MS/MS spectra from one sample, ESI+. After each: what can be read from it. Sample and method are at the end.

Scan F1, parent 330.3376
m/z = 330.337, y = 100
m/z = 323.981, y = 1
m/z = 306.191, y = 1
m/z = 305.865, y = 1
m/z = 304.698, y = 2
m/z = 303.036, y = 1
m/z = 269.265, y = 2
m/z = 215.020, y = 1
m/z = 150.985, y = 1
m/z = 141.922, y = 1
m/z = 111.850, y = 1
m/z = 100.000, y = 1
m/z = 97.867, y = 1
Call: Ion formula probably C20H44NO2+. This scan alone may not settle the call. It comes off at 0.8 min.

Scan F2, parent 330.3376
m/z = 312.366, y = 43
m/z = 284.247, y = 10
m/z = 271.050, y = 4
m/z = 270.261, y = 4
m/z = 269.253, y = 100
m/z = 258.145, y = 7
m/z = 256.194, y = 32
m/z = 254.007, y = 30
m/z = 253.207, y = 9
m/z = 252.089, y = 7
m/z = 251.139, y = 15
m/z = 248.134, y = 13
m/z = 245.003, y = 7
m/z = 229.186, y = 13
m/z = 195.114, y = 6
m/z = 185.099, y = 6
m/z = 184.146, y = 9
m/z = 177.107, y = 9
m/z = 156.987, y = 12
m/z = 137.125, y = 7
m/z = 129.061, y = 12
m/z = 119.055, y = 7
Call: Ion formula probably C20H44NO2+. Some main peaks are unassigned, so the spectrum may be mixed. It comes off at 0.5 min.

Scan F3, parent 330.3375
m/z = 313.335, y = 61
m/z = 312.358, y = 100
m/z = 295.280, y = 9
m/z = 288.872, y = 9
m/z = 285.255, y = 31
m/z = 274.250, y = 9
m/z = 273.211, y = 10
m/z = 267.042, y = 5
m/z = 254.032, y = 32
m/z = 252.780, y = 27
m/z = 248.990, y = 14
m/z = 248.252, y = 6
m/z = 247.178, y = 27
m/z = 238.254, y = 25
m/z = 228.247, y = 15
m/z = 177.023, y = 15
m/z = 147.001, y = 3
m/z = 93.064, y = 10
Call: Composition C20H44NO2+; not identified further. Some main peaks are unassigned, so the spectrum may be mixed. It comes off at 0.1 min.

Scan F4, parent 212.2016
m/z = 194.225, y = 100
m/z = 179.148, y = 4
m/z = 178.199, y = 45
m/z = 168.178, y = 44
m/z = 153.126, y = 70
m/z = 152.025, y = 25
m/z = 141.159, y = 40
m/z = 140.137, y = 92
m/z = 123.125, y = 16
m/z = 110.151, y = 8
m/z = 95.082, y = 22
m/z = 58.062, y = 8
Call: Ion formula probably C13H26NO+. This scan alone may not settle the call. Some main peaks are unassigned, so the spectrum may be mixed. It comes off at 0.1 min.

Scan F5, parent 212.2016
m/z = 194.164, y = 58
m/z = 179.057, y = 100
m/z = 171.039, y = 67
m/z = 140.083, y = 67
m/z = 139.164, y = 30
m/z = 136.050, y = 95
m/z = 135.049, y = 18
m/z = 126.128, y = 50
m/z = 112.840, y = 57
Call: Ion formula probably C13H26NO+. This scan alone may not settle the call. Some main peaks are unassigned, so the spectrum may be mixed. It comes off at 0.5 min.

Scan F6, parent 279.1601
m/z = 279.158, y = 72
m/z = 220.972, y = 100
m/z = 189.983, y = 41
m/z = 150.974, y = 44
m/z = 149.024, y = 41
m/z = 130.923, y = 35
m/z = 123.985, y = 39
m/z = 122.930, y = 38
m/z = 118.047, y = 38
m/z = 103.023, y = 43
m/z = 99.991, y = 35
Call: Ion formula probably C16H23O4+. This scan alone may not settle the call. It comes off at 0.2 min.

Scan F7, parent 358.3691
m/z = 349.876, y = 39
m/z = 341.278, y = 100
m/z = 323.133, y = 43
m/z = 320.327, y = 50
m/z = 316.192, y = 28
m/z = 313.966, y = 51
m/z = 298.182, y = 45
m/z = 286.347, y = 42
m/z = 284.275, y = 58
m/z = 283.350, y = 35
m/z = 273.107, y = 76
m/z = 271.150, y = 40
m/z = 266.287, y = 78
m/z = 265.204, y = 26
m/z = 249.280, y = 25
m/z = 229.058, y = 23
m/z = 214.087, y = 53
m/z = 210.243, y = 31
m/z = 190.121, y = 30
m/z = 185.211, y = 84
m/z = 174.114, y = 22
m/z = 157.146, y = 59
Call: Ion formula probably C22H48NO2+. Some main peaks are unassigned, so the spectrum may be mixed. It comes off at 0.3 min.

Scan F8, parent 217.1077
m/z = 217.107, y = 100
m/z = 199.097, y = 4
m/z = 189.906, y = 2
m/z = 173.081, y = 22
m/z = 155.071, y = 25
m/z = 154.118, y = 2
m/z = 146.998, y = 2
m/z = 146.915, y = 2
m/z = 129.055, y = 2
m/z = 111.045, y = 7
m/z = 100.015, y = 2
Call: Ion formula probably C10H17O5+. The call may need more than this one scan. It comes off at 0.8 min.
Ranked candidates: bis(2-hydroxyethyl) hexanedioate, O=C(CCCCC(=O)OCCO)OCCO as [M+H-H2O]+ (0.07); Lactone G (AA-DEG), O=C1CCCCC(=O)OCCOCCO1 as [M+H]+ (0.07); 6-[2-(2-hydroxyethoxy)ethoxy]-6-oxohexanoic acid, O=C(O)CCCCC(=O)OCCOCCO as [M+H-H2O]+ (0.05); none of these (0.81)
Peaks: m/z 111.045 C6H7O2+; m/z 129.055 C6H9O3+ (loss of C4H8O2); m/z 155.071 C8H11O3+ (loss of C2H6O2); m/z 173.081 C8H13O4+ (loss of C2H4O); m/z 199.097 C10H15O4+ (loss of H2O); m/z 217.107 C10H17O5+ (precursor)

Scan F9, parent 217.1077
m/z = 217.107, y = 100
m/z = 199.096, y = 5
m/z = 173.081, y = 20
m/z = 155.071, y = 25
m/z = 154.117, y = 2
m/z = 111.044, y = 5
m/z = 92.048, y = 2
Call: Ion formula probably C10H17O5+. The call may need more than this one scan. It comes off at 0.1 min.
Ranked candidates: bis(2-hydroxyethyl) hexanedioate, O=C(CCCCC(=O)OCCO)OCCO as [M+H-H2O]+ (0.07); Lactone G (AA-DEG), O=C1CCCCC(=O)OCCOCCO1 as [M+H]+ (0.07); 6-[2-(2-hydroxyethoxy)ethoxy]-6-oxohexanoic acid, O=C(O)CCCCC(=O)OCCOCCO as [M+H-H2O]+ (0.05); none of these (0.81)
Peaks: m/z 111.044 C6H7O2+; m/z 155.071 C8H11O3+ (loss of C2H6O2); m/z 173.081 C8H13O4+ (loss of C2H4O); m/z 199.096 C10H15O4+ (loss of H2O); m/z 217.107 C10H17O5+ (precursor)

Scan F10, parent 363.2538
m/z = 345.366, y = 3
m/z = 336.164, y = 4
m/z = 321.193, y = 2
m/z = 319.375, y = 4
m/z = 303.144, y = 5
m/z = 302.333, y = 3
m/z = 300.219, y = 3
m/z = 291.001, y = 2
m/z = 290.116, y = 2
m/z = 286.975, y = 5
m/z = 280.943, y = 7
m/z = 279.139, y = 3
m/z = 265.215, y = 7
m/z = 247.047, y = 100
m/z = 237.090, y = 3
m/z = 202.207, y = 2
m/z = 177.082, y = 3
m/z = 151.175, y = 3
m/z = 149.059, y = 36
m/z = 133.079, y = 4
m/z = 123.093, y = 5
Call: Ion formula probably C22H35O4+. Some main peaks are unassigned, so the spectrum may be mixed. It comes off at 0.4 min.

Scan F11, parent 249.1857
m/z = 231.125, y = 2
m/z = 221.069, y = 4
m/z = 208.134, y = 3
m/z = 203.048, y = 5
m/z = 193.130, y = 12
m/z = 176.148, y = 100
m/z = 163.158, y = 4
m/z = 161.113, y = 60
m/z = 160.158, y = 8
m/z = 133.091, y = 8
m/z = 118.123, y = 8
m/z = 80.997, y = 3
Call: Ion formula probably C16H25O2+. This scan alone may not settle the call. Some main peaks are unassigned, so the spectrum may be mixed. It comes off at 0.3 min.

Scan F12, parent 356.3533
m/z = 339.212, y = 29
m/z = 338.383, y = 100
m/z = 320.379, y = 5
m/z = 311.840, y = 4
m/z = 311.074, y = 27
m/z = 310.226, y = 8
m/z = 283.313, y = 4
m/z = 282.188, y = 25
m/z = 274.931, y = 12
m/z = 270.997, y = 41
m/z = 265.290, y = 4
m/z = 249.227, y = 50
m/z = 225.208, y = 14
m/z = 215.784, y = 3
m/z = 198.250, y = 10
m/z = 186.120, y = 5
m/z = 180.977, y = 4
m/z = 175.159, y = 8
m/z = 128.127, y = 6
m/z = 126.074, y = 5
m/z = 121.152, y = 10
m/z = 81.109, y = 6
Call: Ion formula probably C22H46NO2+. Some main peaks are unassigned, so the spectrum may be mixed. It comes off at 0.7 min.

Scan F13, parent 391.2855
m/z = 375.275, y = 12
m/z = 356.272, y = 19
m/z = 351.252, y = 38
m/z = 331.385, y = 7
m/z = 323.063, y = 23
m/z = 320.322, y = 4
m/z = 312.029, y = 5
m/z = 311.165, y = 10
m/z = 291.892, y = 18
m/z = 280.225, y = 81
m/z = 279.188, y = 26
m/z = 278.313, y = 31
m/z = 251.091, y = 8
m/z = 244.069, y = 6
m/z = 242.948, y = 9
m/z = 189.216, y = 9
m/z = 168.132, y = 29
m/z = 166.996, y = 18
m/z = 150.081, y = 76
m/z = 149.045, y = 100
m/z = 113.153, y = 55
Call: Ion formula probably C24H39O4+. This scan alone may not settle the call. Some main peaks are unassigned, so the spectrum may be mixed. It comes off at 0.5 min.

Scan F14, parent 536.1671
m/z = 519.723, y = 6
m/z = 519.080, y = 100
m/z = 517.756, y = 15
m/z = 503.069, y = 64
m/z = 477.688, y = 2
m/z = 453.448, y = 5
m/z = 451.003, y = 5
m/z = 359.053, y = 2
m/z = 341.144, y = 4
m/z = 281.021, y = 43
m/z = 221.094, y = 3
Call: Reads as siloxane background ion. This scan alone may not settle the call. It comes off at 0.7 min.

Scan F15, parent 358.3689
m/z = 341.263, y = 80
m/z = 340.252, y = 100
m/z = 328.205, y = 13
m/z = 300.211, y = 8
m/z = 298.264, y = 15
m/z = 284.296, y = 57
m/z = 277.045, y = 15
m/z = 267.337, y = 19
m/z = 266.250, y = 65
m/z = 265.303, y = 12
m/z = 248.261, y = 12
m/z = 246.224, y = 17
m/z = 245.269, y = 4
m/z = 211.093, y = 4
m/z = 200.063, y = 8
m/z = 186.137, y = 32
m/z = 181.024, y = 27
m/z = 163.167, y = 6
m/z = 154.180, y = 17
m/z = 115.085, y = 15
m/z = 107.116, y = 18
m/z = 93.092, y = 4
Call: Ion formula probably C22H48NO2+. Some main peaks are unassigned, so the spectrum may be mixed. It comes off at 0.9 min.

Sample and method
Source: Homo sapiens
MS platform: LTQ Orbitrap Velos
Study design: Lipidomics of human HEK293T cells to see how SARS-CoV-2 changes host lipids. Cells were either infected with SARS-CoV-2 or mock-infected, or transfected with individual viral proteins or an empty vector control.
Strain: HEK293T
Treatment: viral protein NSP4 plasmid
Material: cells
Time: 48 h
Title: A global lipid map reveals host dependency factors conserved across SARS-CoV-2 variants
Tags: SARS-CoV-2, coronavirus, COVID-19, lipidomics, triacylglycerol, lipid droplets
